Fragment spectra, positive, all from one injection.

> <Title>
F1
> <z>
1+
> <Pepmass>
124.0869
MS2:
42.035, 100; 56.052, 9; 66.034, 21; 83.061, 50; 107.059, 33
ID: Ion formula C6H10N3+; adduct and structure open. A better scan would help confirm this. RT = 2.7 min

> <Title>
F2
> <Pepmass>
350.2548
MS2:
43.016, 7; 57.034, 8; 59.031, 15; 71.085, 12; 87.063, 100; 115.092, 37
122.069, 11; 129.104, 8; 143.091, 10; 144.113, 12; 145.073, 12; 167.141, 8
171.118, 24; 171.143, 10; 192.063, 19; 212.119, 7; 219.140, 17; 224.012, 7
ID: Fragments with one fitting formula: 144.113 C6H14N3O+, 71.085 C5H11+, 57.034 C3H5O+. RT = 0.7 min

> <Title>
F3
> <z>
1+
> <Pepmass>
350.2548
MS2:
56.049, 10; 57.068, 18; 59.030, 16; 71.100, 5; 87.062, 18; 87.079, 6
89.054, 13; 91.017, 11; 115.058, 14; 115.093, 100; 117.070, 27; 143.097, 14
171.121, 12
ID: Fragments with one fitting formula: 117.070 C9H9+, 56.049 C3H6N+. RT = 1.7 min

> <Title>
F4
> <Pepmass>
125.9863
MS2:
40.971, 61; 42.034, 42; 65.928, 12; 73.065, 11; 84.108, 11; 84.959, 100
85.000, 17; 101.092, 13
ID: No confident match or formula. RT = 2.3 min

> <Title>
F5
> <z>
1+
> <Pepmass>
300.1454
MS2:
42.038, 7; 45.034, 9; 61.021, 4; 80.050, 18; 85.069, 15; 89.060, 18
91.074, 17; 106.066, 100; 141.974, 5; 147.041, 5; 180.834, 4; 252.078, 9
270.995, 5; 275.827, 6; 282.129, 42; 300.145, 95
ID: Fragments with one fitting formula: 91.074 C4H11O2+, 89.060 C4H9O2+, 80.050 C5H6N+, 45.034 C2H5O+. RT = 0.1 min

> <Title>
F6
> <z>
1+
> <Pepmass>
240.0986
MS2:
81.070, 10 [C6H9+]; 89.039, 13 [C7H5+]; 94.030, 13; 127.013, 100 [C4H3N2O3+]; 134.053, 13; 138.097, 19
151.010, 10; 153.065, 24 [C7H9N2O2+ (loss of C3H5NO2)]; 154.079, 15; 165.023, 24; 165.140, 11; 167.008, 15
168.079, 10; 171.074, 22; 171.110, 8; 172.084, 22; 181.066, 16; 223.064, 12
ID: Ion formula probably C10H14N3O4+. RT = 0.6 min

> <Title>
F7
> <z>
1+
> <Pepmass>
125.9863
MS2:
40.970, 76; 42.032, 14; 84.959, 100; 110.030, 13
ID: Reads as inorganic or metal-containing ion. RT = 0.4 min

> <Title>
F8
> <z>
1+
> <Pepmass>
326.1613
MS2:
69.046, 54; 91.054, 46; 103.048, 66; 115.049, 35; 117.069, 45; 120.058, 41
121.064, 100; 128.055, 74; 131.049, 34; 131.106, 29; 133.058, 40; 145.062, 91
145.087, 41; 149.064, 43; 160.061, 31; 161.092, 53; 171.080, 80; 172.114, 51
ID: Ion formula probably C16H24NO6+. A better scan would help confirm this. RT = 0.7 min

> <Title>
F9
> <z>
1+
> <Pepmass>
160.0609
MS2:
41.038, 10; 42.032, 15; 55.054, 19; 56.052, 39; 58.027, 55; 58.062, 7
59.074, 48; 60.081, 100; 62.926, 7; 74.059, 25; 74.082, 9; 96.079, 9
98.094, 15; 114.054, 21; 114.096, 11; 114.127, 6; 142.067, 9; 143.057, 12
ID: Ion formula probably C6H10NO4+. RT = 0.5 min

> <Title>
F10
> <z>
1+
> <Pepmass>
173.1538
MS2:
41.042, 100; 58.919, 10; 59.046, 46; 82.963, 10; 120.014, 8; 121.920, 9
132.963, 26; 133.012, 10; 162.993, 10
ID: Ion C10H21O2+, likely [M+H]+ of C10H20O2; structure open. Some main peaks are unassigned, so the spectrum may be mixed. RT = 0.8 min

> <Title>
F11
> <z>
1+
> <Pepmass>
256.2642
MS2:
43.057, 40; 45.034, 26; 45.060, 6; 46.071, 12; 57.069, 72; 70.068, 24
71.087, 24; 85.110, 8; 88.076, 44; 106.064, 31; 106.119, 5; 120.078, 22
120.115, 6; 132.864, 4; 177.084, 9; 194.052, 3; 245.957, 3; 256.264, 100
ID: Ion C16H34NO+, likely [M+H]+ of C16H33NO; structure open. RT = 0.9 min

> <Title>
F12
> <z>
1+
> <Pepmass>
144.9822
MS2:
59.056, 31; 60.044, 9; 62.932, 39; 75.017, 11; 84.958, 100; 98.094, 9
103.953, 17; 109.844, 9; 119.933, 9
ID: Reads as inorganic or metal-containing ion. RT = 2.3 min

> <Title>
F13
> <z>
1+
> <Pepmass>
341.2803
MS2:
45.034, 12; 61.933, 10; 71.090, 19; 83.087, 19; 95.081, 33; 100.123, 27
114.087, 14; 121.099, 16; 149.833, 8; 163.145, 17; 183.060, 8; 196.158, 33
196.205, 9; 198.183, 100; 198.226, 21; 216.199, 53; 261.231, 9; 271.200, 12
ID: Ion formula C19H37N2O3+; adduct and structure open. Some main peaks are unassigned, so the spectrum may be mixed. RT = 1.0 min

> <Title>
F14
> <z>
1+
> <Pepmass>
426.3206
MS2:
59.060, 6; 119.084, 13; 145.104, 8; 147.113, 5; 157.101, 6 [C12H13+]; 159.116, 8 [C12H15+]
185.152, 16; 201.170, 7; 211.152, 6; 219.148, 5; 227.139, 9; 241.187, 7
255.205, 8; 319.241, 12; 320.184, 6; 355.261, 100 [C24H35O2+ (loss of H9NO3)]; 373.274, 6 [C24H37O3+ (loss of 2 H2O + NH3)]; 377.371, 10
ID: Tentatively cholic acid, CC(CCC(=O)O)C1CCC2C3C(O)CC4CC(O)CCC4(C)C3CC(O)C12C or a related isomer (C24H40O5, [M+NH4]+). RT = 0.8 min.
Ranked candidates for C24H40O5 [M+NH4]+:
  cholic acid, CC(CCC(=O)O)C1CCC2C3C(O)CC4CC(O)CCC4(C)C3CC(O)C12C: 10%
  other: 90%

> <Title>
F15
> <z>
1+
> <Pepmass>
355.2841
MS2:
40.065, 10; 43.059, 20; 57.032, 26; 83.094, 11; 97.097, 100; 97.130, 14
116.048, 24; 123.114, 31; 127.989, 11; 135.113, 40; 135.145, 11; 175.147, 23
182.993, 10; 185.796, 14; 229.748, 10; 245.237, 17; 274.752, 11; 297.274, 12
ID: Ion formula C21H39O4+; adduct and structure open. A better scan would help confirm this. Some main peaks are unassigned, so the spectrum may be mixed. RT = 2.4 min

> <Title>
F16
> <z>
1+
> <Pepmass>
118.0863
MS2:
58.065, 100 [C3H8N+ (loss of C2H4O2)]; 58.132, 6; 59.078, 17; 88.039, 23 [C3H6NO2+ (loss of C2H6)]
ID: Ion formula C5H12NO2+; adduct and structure open. RT = 1.9 min

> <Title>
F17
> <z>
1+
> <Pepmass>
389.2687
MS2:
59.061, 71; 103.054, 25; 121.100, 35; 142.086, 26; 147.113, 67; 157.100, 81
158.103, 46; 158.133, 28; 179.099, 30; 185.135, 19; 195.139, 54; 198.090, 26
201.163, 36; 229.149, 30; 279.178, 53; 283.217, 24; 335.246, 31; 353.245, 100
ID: Ion formula probably C24H37O4+. Some main peaks are unassigned, so the spectrum may be mixed. RT = 0.7 min

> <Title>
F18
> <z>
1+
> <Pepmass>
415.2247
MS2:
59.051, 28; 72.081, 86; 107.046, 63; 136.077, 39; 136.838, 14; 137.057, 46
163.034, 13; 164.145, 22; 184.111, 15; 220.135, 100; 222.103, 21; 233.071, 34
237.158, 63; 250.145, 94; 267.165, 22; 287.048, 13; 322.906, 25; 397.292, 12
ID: Fragments with one fitting formula: 72.081 C4H10N+. RT = 0.6 min

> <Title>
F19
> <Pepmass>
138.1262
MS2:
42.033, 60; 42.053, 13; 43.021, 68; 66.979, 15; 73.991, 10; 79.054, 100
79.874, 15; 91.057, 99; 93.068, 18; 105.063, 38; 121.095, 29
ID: Mass differences fit C2H7N to 93.068. Fragments with one fitting formula: 79.054 C6H7+, 42.033 C2H4N+. RT = 2.3 min

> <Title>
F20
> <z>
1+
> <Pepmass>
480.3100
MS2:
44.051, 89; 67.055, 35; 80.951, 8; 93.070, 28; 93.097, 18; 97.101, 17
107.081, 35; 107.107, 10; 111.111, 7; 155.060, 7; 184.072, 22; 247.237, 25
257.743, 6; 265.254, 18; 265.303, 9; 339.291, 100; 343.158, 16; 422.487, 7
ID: Ion formula C23H47NO7P+; adduct and structure open. RT = 1.8 min

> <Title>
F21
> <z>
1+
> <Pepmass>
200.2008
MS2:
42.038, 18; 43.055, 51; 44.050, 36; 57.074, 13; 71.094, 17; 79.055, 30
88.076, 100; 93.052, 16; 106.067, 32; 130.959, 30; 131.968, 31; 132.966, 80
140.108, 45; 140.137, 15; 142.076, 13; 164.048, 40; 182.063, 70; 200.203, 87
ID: Fragments with one fitting formula: 88.076 C4H10NO+, 44.050 C2H6N+, 43.055 C3H7+. RT = 0.6 min

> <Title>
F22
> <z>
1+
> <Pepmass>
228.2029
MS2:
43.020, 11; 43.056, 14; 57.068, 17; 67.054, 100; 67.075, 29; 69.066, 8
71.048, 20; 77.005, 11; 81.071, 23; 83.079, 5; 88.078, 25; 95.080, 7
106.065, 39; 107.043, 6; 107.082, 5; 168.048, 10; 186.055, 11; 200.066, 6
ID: Not annotated. RT = 0.8 min

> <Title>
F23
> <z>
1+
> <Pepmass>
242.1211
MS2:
77.004, 5; 77.029, 5; 93.054, 18; 93.075, 6; 106.066, 100 [C7H8N+]; 106.119, 8
135.049, 17; 146.072, 11 [C10H10O+•]; 168.038, 6; 171.872, 4; 178.067, 9; 224.112, 5
242.123, 21 [precursor]
ID: Ion C12H20NO2S+, likely [M+H]+ of C12H19NO2S; structure open. A better scan would help confirm this. RT = 1.8 min

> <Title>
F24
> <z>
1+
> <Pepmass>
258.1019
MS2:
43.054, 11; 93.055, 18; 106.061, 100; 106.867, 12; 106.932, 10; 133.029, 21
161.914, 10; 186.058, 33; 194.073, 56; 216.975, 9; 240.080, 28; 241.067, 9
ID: Fragments with one fitting formula: 93.055 C3H9O3+, 43.054 C3H7+. RT = 1.6 min

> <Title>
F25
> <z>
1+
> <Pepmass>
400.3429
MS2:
60.082, 11; 69.071, 7; 85.028, 100 [C4H5O2+]; 85.073, 5; 97.103, 20; 109.101, 4 [C8H13+]
129.893, 7; 144.105, 6; 276.249, 4; 311.295, 14 [C20H39O2+ (loss of C3H7NO2)]; 341.261, 4; 400.343, 25 [precursor]
ID: Ion formula C23H46NO4+; adduct and structure open. A better scan would help confirm this. RT = 1.7 min

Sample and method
Organism: Mus musculus
Study design: Stool and cecal contents from mice were compared across groups: germ free controls, mice humanized with microbiota from an alcoholic cirrhosis donor, and those also treated with Lactobacillus rhamnosus GG. The study asks how alcohol-associated microbiota and LGG affect gut metabolism.
Sample metadata: method: Q-TOF positive mode, MS/MS, CSH column
Study: Metabolomics Workbench ST000321 - GNPS - Effects of LGG on current drinkers gut metabolism
Tags: Metabolomics Workbench, ST000321, Metabolomics
